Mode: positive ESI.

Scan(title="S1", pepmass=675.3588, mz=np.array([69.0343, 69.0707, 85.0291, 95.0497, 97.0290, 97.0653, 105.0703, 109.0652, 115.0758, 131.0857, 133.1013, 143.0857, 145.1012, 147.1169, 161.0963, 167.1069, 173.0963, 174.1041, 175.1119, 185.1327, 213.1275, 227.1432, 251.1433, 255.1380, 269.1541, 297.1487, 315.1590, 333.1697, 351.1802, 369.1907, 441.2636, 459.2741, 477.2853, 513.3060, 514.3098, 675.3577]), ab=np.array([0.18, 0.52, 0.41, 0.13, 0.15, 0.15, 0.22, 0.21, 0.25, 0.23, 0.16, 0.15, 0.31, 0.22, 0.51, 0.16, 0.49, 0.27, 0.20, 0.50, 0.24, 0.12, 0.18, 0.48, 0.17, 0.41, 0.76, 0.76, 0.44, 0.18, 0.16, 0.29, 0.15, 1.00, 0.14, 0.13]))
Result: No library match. Candidate ion formulas, none certain: C33H55O14+ (90% of fragment height). The first would be C33H54O14 as [M+H]+. Precursor loses C6H10O5 to 513.3060. By mass alone: 147.1169 C11H15+, 145.1012 C11H13+, 133.1013 C10H13+, 131.0857 C10H11+, 115.0758 C6H11O2+, 109.0652 C7H9O+, 105.0703 C8H9+, 85.0291 C4H5O2+. Energy setting: 27.5.

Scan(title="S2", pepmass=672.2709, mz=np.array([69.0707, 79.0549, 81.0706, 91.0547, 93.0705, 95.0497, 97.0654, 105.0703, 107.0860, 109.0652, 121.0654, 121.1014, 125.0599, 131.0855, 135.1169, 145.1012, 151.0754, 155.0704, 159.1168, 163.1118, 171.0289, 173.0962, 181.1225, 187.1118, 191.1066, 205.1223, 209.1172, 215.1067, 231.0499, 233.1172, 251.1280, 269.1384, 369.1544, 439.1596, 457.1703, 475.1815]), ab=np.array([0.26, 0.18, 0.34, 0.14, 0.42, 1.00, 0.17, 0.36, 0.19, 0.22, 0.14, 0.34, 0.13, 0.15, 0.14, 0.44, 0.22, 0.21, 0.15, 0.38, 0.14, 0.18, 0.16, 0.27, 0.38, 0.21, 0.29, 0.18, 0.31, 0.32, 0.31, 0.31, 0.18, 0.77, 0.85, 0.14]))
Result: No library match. Formula: undetermined. By mass alone: 163.1118 C11H15O+, 145.1012 C11H13+, 121.1014 C9H13+, 109.0652 C7H9O+, 105.0703 C8H9+, 95.0497 C6H7O+, 93.0705 C7H9+, 81.0706 C6H9+. Energy setting: 27.5.

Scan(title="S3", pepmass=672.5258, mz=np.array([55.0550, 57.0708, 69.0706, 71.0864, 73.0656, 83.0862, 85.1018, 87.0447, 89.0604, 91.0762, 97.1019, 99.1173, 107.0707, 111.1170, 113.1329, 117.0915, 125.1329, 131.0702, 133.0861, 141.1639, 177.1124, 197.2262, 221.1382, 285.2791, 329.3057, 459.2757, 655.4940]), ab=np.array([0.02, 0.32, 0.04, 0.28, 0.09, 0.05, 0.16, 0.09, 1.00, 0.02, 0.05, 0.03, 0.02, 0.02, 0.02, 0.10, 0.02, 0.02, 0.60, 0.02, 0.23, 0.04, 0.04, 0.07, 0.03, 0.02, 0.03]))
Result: Assigned ions: 177.1124 C8H17O4+, 133.0861 C6H13O3+, 89.0604 C4H9O2+, 85.1018 C6H13+, 71.0864 C5H11+, 57.0708 C4H9+. [M+NH4]+ of C34H70O11; a weak lead is CCCCCCCCCCCCCCOCCOCCOCCOCCOCCOCCOCCOCCOCCOCCO or something close to it. Class: Organooxygen compounds. Energy setting: 27.5.
Structure candidates for C34H70O11 [M+NH4]+, most likely first: 59% CCCCCCCCCCCCCCOCCOCCOCCOCCOCCOCCOCCOCCOCCOCCO; 41% none of these

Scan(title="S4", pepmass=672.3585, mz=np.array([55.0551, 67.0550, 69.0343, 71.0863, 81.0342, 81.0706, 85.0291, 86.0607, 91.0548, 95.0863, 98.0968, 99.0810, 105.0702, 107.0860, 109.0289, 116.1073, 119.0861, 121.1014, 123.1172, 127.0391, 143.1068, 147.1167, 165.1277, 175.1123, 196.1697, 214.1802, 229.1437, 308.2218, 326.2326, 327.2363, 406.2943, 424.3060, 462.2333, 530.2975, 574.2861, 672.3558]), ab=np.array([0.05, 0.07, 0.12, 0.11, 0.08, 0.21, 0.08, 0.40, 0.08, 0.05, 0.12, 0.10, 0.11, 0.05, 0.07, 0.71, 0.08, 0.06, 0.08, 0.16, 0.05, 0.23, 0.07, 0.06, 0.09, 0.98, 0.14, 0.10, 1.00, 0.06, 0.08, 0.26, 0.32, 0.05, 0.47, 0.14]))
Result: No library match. Candidate ion formulas, none certain: C33H54NO13+ (84% of fragment height). By mass alone: 127.0391 C6H7O3+, 123.1172 C9H15+, 116.1073 C6H14NO+, 105.0702 C8H9+, 99.0810 C6H11O+, 98.0968 C6H12N+, 86.0607 C4H8NO+, 85.0291 C4H5O2+. Energy setting: 27.5.

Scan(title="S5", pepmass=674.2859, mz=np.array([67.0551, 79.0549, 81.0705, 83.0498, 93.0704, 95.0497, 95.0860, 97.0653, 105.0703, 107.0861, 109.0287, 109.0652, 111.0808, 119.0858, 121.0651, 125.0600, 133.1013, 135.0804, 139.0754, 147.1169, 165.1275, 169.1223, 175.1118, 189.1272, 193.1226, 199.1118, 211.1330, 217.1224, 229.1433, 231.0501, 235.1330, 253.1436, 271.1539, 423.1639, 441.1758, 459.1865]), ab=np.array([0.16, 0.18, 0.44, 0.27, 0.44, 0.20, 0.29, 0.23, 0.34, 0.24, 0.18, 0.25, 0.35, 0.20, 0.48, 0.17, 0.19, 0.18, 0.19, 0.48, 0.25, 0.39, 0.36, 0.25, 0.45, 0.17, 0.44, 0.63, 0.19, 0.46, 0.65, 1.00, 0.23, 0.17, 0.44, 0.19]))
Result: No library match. Formula: undetermined. By mass alone: 169.1223 C10H17O2+, 147.1169 C11H15+, 121.0651 C8H9O+, 111.0808 C7H11O+, 105.0703 C8H9+, 95.0860 C7H11+, 93.0704 C7H9+, 81.0705 C6H9+. Energy setting: 27.5.

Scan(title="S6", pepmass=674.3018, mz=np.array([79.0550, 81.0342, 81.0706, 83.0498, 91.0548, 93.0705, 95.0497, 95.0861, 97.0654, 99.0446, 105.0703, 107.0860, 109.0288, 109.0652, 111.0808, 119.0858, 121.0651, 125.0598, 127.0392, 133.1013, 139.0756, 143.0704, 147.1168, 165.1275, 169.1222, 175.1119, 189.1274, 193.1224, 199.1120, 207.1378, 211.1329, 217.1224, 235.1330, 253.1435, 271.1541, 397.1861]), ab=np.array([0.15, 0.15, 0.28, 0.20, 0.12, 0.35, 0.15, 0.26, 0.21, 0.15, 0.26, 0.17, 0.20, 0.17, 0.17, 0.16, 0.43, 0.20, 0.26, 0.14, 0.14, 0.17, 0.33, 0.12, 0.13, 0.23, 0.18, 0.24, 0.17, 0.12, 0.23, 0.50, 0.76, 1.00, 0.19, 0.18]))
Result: Tentative composition C31H48NO15+. Energy setting: 27.5.

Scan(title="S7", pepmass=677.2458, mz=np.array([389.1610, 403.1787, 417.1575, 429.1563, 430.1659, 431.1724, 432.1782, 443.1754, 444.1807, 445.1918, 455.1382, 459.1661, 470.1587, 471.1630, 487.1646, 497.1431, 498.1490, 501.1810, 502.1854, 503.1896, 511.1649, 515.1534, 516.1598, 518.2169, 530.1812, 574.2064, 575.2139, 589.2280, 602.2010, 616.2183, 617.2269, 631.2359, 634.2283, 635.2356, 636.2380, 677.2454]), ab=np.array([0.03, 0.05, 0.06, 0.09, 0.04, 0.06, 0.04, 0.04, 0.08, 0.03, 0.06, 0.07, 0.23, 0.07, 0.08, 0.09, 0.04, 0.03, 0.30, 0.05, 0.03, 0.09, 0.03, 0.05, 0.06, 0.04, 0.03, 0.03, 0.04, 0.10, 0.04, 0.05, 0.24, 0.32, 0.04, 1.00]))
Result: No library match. Candidate ion formulas, none certain: C34H37N4O11+ (96% of fragment height). Precursor loses C2H2O to 635.2356, C2H4O2 to 617.2269. Energy setting: 27.5.

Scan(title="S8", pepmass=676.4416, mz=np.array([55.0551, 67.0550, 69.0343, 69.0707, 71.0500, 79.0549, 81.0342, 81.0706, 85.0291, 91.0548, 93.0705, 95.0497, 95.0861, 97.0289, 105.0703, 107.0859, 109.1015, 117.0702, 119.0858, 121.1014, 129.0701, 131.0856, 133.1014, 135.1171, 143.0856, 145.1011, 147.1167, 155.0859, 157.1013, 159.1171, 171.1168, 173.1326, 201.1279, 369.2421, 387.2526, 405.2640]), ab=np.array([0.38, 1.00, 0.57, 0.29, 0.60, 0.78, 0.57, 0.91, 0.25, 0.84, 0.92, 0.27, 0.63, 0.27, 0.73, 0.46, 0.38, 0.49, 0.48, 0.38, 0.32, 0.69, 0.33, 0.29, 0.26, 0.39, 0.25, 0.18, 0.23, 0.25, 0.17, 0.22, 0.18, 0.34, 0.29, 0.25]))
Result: Tentative composition C38H62NO9+. Energy setting: 27.5.

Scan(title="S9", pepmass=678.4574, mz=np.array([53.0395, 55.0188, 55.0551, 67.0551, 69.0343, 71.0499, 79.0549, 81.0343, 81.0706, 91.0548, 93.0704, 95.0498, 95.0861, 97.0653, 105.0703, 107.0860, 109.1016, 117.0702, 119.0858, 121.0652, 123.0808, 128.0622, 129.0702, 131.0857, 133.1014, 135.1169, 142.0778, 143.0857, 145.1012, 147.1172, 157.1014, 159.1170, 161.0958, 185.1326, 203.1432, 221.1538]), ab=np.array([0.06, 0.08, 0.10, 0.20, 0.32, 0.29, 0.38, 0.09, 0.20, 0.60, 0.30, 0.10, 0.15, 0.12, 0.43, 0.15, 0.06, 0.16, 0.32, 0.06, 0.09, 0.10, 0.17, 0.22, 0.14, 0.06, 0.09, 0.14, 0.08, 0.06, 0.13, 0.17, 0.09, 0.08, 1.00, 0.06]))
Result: Tentative composition C38H64NO9+. Energy setting: 27.5.

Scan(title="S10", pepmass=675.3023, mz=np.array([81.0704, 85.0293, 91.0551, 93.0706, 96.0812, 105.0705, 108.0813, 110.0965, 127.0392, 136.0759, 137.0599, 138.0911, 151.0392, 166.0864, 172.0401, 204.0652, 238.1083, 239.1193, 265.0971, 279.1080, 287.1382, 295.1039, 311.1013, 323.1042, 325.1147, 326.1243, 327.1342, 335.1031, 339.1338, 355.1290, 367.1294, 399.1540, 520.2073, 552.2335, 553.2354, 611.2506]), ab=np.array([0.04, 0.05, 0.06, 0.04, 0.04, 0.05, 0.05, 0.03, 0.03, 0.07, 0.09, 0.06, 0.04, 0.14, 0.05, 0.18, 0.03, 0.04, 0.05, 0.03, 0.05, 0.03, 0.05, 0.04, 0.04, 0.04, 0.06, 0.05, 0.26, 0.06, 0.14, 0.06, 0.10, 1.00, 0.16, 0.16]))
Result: Peaks explained: 611.2506 C34H35N4O7+, 339.1338 C19H19N2O4+, 204.0652 C11H10NO3+. Ion C36H43N4O9+, likely [M+H]+ of C36H42N4O9; structure open. Energy setting: 27.5.

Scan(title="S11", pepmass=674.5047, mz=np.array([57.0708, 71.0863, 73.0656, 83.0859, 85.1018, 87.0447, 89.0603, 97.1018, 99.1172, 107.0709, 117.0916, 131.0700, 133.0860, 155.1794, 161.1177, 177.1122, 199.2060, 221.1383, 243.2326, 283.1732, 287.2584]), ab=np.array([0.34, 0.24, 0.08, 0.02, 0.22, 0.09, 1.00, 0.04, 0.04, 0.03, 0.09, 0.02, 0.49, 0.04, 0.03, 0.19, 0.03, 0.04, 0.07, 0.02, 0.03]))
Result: Assigned ions: 133.0860 C6H13O3+, 89.0603 C4H9O2+, 71.0863 C5H11+, 57.0708 C4H9+. [M+NH4]+ of C33H68O12; a weak lead is CCCCCCCCCCCOCCOCCOCCOCCOCCOCCOCCOCCOCCOCCOCCO or something close to it. Class: Organooxygen compounds. Energy setting: 27.5.
Structure candidates for C33H68O12 [M+NH4]+, most likely first: 66% CCCCCCCCCCCOCCOCCOCCOCCOCCOCCOCCOCCOCCOCCOCCO; 34% none of these

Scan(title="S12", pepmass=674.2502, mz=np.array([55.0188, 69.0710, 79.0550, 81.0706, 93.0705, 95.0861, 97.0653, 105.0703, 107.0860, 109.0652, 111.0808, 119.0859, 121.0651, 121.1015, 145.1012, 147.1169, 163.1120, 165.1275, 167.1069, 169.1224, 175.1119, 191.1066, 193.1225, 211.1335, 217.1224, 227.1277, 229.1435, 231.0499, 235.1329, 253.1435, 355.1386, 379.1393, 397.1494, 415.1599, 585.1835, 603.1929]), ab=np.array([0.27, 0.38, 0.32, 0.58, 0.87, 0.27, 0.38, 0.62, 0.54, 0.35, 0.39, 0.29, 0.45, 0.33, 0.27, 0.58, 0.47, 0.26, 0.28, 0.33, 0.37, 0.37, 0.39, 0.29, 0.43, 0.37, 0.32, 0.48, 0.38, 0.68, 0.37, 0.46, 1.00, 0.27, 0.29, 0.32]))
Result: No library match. Formula: undetermined. By mass alone: 163.1120 C11H15O+, 147.1169 C11H15+, 121.0651 C8H9O+, 111.0808 C7H11O+, 107.0860 C8H11+, 105.0703 C8H9+, 93.0705 C7H9+, 81.0706 C6H9+. Energy setting: 27.5.

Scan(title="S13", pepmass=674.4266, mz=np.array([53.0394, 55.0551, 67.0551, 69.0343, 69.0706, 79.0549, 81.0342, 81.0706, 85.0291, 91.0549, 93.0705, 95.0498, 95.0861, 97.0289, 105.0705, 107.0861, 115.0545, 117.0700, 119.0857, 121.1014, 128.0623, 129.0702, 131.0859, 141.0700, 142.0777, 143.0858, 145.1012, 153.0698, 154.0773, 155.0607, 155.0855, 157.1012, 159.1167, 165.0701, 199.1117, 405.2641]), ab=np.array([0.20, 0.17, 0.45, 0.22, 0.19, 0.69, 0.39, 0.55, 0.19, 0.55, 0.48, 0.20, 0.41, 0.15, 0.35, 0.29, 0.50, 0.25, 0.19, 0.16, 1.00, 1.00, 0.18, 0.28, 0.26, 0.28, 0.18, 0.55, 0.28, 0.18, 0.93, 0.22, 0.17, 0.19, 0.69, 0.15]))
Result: Fragment formulas: 199.1117 C14H15O+, 155.0855 C12H11+, 129.0702 C10H9+. Tentative composition C38H60NO9+. Energy setting: 27.5.

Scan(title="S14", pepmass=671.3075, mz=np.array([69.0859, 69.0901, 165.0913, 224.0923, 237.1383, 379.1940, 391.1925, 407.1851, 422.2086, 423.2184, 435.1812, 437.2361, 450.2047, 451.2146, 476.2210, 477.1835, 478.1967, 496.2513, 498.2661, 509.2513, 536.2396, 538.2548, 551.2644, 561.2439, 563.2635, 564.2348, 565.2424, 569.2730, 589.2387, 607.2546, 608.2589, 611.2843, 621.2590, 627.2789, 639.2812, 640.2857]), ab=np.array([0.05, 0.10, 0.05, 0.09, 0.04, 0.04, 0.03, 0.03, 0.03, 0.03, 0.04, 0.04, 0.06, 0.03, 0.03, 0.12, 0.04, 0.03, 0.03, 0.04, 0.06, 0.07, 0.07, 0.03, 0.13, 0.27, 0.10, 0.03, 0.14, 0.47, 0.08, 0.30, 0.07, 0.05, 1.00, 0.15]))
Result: Ion C37H43N4O8+, likely [M+H]+ of C37H42N4O8; structure open. Class: Tetrapyrroles and derivatives. Energy setting: 27.5.

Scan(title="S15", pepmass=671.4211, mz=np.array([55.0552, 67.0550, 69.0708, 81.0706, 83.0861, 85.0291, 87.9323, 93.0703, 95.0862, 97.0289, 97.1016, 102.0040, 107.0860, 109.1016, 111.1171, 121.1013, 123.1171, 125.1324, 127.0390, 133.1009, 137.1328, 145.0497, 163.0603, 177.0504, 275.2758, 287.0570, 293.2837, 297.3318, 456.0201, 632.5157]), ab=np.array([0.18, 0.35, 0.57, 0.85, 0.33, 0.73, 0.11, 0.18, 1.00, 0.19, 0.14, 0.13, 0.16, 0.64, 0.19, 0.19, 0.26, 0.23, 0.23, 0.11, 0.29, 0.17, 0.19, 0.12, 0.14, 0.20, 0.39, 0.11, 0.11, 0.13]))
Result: Fragment formulas: 95.0862 C7H11+, 85.0291 C4H5O2+, 81.0706 C6H9+. Ion C32H63O14+, likely [M+H]+ of C32H62O14; structure open. Energy setting: 27.5.

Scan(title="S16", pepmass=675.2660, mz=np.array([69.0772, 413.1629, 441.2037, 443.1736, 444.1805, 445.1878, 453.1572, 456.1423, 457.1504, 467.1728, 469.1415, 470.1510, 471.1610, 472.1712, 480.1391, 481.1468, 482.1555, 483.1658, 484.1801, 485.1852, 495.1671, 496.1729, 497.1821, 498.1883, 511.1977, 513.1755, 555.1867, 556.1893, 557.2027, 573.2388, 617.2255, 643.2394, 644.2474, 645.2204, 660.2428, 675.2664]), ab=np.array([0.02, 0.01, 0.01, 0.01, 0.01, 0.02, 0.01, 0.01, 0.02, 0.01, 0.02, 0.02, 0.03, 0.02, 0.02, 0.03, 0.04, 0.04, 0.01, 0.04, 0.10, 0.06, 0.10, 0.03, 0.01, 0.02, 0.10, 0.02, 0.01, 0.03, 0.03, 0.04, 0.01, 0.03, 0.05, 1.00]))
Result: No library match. Candidate ion formulas, none certain: C35H39N4O10+ (96% of fragment height). Precursor loses CH4O to 643.2394. Energy setting: 27.5.

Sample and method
Study organism: Platycodon grandiflorus
Instrument: Q Exactive
Study: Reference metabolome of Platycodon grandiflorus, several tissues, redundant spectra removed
